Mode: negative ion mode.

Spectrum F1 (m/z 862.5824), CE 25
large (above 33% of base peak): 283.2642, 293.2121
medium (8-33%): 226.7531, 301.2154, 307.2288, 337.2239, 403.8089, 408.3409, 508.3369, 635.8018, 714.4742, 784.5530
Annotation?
C45H85NO12P-; most likely C44H84NO10P as [M+HCOO]-. No structure assigned. Confidence 0.86. Eluted at 6.8 min.
Peaks: 283.2642 = C18H35O2-; 293.2121 = C18H29O3-; 337.2239 = C16H33O7-

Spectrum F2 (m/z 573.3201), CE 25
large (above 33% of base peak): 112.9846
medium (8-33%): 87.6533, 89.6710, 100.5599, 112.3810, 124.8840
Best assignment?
Best ion formula, uncertain: C34H46NaO6-. Another ion of the same compound would help confirm this. Eluted at 6.1 min.

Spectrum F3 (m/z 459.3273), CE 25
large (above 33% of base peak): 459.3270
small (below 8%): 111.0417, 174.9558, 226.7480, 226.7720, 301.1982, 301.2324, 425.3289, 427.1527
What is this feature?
Best ion formula, uncertain: C32H43O2-. Another ion of the same compound would help confirm this. Eluted at 6.1 min.

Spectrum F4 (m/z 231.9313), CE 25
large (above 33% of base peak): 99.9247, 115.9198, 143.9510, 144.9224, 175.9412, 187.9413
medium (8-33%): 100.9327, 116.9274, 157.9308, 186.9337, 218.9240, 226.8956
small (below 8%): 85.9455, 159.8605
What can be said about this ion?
Likely inorganic or metal-containing ion. Confidence 0.80. Eluted at 6.4 min.

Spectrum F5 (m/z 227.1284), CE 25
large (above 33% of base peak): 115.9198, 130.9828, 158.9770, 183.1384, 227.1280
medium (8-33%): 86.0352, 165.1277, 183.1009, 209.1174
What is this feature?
A weak lead: FA 12:2;O2, C12H20O4, [M-H]-. Eluted at 6.3 min.

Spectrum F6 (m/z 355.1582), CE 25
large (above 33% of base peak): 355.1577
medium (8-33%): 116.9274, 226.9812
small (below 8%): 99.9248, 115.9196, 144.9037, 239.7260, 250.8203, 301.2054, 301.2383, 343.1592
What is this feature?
Reads as iron adduct ion (FeC17H31O4-). Confidence 0.54. Eluted at 6.4 min.

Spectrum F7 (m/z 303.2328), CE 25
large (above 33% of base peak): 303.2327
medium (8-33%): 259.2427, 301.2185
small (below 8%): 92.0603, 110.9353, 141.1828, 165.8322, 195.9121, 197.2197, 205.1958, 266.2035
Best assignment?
The ion is C20H31O2-. May be an in-source fragment. Eluted at 6.7 min.

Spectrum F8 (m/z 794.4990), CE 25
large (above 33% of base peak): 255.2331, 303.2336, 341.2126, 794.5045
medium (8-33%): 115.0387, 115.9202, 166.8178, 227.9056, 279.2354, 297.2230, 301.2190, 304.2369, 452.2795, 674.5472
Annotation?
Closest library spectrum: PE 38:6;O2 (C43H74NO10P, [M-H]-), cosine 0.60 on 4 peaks; too weak to name it. Eluted at 6.1 min.

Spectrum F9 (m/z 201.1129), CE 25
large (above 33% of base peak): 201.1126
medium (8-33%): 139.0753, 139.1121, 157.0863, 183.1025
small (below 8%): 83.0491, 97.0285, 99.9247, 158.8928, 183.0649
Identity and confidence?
Best ion formula, uncertain: C10H17O4-. Confidence 0.69. The spectrum may be mixed. Eluted at 6.3 min.
Peaks: 97.0285 = C5H5O2- (loss of C5H12O2); 139.0753 = C8H11O2- (loss of C2H6O2); 139.1121 = C9H15O- (loss of CH2O3); 157.0863 = C8H13O3- (loss of C2H4O); 183.1025 = C10H15O3- (loss of H2O); 201.1126 = precursor

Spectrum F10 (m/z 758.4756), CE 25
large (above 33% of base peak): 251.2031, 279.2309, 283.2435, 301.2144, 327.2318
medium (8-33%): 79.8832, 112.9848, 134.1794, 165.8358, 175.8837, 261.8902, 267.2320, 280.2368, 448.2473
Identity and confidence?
The ion is C43H69NO8P-. This scan alone may not settle the call. Eluted at 6.8 min.

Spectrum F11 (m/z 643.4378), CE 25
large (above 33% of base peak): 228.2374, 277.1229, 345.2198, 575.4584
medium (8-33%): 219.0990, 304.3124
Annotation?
Best ion formula, uncertain: C34H63N2O7S-. This scan alone may not settle the call. Eluted at 6.5 min.

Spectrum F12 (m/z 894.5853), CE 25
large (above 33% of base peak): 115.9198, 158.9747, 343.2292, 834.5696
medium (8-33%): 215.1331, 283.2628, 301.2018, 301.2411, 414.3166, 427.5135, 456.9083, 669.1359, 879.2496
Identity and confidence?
The ion is C49H85NO11P-. Some main peaks are unassigned, so the spectrum may be mixed. Eluted at 6.7 min.

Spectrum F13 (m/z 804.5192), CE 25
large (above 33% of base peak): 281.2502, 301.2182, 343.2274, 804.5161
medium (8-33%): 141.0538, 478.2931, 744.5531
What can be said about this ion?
The ion is C45H75NO9P-. Eluted at 6.7 min.

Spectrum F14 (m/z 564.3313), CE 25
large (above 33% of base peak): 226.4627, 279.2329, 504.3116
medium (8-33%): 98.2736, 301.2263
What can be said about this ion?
C27H51NO9P-; most likely C26H50NO7P as [M+HCOO]-. No structure assigned. Confidence 0.98. Eluted at 6.5 min.
Peaks: 279.2329 = C18H31O2-

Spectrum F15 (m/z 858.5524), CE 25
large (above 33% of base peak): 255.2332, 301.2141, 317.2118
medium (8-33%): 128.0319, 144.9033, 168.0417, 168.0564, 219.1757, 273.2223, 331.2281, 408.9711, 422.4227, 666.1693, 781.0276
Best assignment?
Probably PC 36:4;O2, C44H80NO10P, as [M+HCOO]-. This scan alone may not settle the call. Confidence 0.77. Eluted at 6.4 min.
Peaks: 168.0417 = C8H8O4-•; 219.1757 = C15H23O-; 255.2332 = C16H31O2-; 273.2223 = C19H29O-; 317.2118 = C20H29O3-; 331.2281 = C21H31O3-

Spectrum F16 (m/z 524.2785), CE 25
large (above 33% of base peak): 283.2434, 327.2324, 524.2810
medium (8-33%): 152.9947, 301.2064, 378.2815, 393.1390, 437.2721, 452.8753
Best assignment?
A weak lead: LPE 22:6, C27H44NO7P, [M-H]-. This scan alone may not settle the call. Confidence 0.57. Eluted at 6.5 min.
Peaks: 152.9947 = C3H6O5P-; 283.2434 = C21H31-; 327.2324 = C22H31O2- (loss of C5H12NO5P); 524.2810 = precursor

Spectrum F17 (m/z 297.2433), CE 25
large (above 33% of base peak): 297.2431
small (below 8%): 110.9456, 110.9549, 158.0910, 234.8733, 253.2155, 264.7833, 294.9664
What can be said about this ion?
Best ion formula, uncertain: C18H33O3-. This scan alone may not settle the call. Eluted at 6.7 min.

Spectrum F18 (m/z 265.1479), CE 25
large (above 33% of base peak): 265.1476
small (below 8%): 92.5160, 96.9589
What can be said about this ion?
The ion is C12H25O4S-. This scan alone may not settle the call. Eluted at 6.4 min.

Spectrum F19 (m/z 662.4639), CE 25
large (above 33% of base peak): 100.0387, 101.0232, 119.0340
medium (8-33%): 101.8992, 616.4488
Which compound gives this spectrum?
Best ion formula, uncertain: C38H64NO8-. This scan alone may not settle the call. Eluted at 6.3 min.

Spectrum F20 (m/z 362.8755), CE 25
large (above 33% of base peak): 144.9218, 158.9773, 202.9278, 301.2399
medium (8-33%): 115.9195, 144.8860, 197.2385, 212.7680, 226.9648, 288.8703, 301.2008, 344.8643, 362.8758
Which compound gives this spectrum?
Likely inorganic or metal-containing ion. Confidence 0.80. Eluted at 6.1 min.

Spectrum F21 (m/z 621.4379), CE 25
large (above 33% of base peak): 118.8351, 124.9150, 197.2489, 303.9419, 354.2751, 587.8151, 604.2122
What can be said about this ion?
Best ion formula, uncertain: C36H61O8-. Eluted at 6.6 min.

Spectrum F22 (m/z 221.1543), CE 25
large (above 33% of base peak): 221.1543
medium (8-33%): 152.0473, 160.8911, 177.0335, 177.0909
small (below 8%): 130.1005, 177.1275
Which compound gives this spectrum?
The ion is C14H21O2-. May be an in-source fragment. The spectrum may be mixed. Eluted at 6.2 min.

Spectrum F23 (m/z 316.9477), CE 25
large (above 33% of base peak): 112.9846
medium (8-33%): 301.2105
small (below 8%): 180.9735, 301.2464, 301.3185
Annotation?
Likely inorganic or metal-containing ion. This scan alone may not settle the call. Confidence 0.78. Eluted at 6.3 min.

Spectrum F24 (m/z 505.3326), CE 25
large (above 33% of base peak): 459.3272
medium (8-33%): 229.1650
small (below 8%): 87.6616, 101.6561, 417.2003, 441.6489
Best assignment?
Best ion formula, uncertain: C33H45O4-. Confidence 0.81. Eluted at 6.3 min.
Peaks: 459.3272 = C32H43O2- (loss of CH2O2)

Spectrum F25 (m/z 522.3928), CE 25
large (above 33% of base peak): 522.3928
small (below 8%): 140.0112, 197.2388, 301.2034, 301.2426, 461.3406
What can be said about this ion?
The ion is C27H57NO6P-. Eluted at 6.5 min.

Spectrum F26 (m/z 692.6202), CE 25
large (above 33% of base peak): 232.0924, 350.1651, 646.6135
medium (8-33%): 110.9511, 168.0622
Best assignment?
The ion is C43H82NO5-. Eluted at 6.3 min.

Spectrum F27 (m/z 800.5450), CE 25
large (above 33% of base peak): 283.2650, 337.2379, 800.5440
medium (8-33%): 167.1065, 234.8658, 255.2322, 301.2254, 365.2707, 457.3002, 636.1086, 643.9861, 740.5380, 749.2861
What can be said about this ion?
C43H79NO10P-; most likely C43H80NO10P as [M-H]-. No structure assigned. Eluted at 6.7 min.

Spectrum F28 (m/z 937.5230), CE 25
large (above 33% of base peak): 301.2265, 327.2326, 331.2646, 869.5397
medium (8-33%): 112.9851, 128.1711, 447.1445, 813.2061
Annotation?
Best ion formula, uncertain: C51H79NaO12P-. Another ion of the same compound would help confirm this. Confidence 0.57. Eluted at 6.7 min.
Peaks: 112.9851 = C2H2NaO4-; 327.2326 = C22H31O2-; 331.2646 = C22H35O2-; 447.1445 = C26H23O7-

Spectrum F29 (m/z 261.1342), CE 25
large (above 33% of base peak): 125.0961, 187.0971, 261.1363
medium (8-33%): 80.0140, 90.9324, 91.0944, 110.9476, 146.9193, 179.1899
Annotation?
Best ion formula, uncertain: C12H21O6-. Confidence 0.85. Eluted at 6.4 min.
Peaks: 125.0961 = C8H13O- (loss of C4H8O5); 187.0971 = C9H15O4- (loss of C3H6O2); 261.1363 = precursor

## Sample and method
Organism: Mus musculus
Acquired on: Thermo Q Exactive Plus Orbitrap
Sample metadata: material: liver; genotype: wild type; treatment: 24 h fasting, no NAC; method: negative mode, reversed phase C18; chromatography: Reversed phase; ACQUITY UPLC CSH C18 (100 x 2.1mm,1.7um)
Study: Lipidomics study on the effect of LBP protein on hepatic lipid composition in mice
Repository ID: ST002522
